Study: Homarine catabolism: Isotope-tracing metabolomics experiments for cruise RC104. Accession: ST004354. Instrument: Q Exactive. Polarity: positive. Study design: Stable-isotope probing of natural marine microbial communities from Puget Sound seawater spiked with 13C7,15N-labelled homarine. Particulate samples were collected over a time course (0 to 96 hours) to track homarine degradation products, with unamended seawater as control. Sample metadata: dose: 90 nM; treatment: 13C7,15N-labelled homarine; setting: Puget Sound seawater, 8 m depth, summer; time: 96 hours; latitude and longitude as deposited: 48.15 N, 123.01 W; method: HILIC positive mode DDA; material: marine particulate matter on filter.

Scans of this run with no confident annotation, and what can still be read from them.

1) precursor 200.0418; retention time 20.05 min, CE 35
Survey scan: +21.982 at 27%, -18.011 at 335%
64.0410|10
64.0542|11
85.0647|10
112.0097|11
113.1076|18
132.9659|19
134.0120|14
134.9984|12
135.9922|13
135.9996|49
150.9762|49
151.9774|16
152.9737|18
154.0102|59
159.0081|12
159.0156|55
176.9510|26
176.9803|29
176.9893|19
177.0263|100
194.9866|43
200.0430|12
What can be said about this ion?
Unassigned.

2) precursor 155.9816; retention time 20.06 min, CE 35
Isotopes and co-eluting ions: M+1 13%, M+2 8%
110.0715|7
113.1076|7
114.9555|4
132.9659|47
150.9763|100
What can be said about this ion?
Likely inorganic or metal-containing ion. Estimated probability 0.80.

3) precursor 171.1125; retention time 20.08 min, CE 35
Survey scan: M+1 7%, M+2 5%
72.0450|24 [C3H6NO+ loss of C5H9NO]
83.0861|7 [C6H11+ loss of C2H4N2O2]
86.0604|2
89.0715|36 [C3H9N2O+ loss of C5H6O]
125.1074|56 [C7H13N2+ loss of CH2O2]
130.9330|2
148.9433|5
154.0863|2 [C8H12NO2+ loss of NH3]
166.9537|2
171.1127|100 [C8H15N2O2+ precursor]
What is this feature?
Likely formula C8H14N2O2 ([M+H]+, ion C8H15N2O2+). Class: Carboxylic acids and derivatives. Estimated probability 0.82.

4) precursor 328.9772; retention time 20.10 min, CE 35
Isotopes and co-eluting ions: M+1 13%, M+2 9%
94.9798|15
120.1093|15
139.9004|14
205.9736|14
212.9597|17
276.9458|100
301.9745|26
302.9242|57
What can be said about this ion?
Likely inorganic or metal-containing ion. Estimated probability 0.65.

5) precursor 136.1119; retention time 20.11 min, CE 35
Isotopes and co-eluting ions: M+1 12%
72.9988|1
121.0889|1 [C8H11N+•]
136.1120|100 [C9H14N+ precursor]
Annotation?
The ion is C9H14N+. A better scan would help confirm this. Estimated probability 0.98.

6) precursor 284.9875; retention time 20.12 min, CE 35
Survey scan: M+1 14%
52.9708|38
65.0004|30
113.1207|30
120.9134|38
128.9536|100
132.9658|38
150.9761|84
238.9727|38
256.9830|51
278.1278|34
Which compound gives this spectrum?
Likely inorganic or metal-containing ion. Estimated probability 0.65.

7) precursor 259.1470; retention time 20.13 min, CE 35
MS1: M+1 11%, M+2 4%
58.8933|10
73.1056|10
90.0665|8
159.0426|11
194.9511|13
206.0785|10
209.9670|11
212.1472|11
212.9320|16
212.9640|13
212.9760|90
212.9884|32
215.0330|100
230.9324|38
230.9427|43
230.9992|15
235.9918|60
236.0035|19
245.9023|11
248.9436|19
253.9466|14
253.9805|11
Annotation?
Likely inorganic or metal-containing ion. A better scan would help confirm this. Estimated probability 0.78.

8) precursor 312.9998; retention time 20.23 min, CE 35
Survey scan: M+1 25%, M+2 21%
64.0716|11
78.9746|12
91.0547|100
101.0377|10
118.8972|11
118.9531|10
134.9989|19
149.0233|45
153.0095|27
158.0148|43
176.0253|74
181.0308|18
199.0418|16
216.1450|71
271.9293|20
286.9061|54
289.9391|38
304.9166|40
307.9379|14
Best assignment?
Fragments with one fitting formula: 149.0233 C8H5O3+, 91.0547 C7H7+. Often a marker: 149.0233 (phthalate), 91.0547 (benzyl or tropylium); isomers are possible.
